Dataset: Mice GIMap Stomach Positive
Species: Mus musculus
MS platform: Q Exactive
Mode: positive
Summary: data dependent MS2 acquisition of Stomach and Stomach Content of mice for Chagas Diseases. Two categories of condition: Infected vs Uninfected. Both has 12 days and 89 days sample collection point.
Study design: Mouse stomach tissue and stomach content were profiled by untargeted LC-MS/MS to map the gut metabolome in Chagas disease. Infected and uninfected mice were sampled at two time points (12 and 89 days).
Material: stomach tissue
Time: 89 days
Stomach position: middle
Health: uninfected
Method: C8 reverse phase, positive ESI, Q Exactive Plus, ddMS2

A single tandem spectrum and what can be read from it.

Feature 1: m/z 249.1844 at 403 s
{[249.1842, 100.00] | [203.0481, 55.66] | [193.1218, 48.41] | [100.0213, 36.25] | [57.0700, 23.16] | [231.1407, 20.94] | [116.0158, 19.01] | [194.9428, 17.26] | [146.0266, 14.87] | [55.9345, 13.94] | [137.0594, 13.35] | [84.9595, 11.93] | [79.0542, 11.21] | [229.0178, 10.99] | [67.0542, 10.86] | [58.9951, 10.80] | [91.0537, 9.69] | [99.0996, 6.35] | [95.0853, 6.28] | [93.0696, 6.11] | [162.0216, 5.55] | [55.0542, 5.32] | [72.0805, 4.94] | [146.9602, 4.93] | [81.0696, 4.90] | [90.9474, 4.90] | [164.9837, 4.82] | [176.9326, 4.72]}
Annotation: Composition C16H25O2+; not identified further. This scan alone may not settle the call.
